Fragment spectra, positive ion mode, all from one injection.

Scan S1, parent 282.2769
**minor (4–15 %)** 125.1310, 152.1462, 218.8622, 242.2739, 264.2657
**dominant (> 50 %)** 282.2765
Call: Tentative composition C18H36NO+. A better scan would help confirm this. Eluted at 485 s.

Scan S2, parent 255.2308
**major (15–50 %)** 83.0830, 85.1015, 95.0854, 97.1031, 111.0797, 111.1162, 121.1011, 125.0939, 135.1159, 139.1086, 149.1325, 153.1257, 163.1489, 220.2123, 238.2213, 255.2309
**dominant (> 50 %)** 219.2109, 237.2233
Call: Ion formula C16H31O2+; adduct and structure open. A better scan would help confirm this. Eluted at 348 s.

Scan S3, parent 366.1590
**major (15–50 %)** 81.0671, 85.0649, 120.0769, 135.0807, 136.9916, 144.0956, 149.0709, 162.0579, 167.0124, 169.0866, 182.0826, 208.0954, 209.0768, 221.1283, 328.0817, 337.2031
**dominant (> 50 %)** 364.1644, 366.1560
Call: Fragments with one fitting formula: 135.0807 C9H11O+, 85.0649 C5H9O+. Eluted at 141 s.

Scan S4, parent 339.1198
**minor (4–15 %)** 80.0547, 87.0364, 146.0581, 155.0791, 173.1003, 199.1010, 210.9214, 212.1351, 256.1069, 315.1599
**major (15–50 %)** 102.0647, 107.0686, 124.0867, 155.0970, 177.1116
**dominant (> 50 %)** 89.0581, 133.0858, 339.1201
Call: Tentative composition C18H20NaO5+. This ion alone may not settle the call. Eluted at 188 s.

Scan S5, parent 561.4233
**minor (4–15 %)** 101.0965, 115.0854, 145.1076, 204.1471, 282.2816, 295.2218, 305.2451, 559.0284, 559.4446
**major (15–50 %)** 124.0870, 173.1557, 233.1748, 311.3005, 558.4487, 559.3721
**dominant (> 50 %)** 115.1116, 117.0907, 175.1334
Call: Fragments with one fitting formula: 145.1076 C5H13N4O+, 115.0854 C5H11N2O+, 101.0965 C6H13O+. Eluted at 512 s.

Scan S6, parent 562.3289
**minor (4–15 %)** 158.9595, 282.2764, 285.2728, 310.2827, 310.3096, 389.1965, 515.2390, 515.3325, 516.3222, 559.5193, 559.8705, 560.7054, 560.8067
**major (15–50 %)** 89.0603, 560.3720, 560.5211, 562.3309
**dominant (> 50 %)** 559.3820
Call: Fragments with one fitting formula: 89.0603 C4H9O2+. Often a marker: 89.0603 (polyethylene glycol unit); isomers are possible. Eluted at 606 s.

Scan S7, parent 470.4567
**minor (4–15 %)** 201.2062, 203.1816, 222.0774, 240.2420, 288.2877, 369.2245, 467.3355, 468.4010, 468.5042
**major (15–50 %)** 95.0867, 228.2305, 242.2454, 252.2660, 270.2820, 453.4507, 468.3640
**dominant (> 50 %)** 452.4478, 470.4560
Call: Probably Cer 29:0;O2, C29H59NO3, as [M+H]+. Eluted at 516 s.

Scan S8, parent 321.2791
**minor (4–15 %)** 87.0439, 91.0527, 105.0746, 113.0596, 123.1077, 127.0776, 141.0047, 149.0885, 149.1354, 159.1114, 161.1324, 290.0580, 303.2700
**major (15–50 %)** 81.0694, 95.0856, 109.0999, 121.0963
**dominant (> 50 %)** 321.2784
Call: A weak lead: FA 21:3, C21H36O2, [M+H]+. Eluted at 405 s.

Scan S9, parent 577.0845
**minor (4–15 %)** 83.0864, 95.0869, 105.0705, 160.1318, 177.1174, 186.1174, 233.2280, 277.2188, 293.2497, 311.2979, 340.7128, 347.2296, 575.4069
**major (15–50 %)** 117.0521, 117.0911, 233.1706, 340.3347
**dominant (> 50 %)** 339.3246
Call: Fragments with one fitting formula: 117.0911 C6H13O2+, 105.0705 C8H9+. Eluted at 521 s.

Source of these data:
Organism: Homo sapiens
Instrument: maXis
Study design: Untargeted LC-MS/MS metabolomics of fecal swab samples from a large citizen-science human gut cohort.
Material: feces
Clinical group: unhealthy (not otherwise specified)
Extract: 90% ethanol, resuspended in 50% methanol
Title: AmericanGut3K dataset
Keywords: Fecal
